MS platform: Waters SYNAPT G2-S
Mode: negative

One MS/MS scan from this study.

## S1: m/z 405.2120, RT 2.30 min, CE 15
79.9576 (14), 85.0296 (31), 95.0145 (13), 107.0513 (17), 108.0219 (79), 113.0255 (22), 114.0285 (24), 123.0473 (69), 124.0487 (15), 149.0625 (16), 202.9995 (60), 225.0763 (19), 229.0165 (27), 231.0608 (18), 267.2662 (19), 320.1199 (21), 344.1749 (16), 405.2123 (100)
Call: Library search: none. Formula: undetermined.
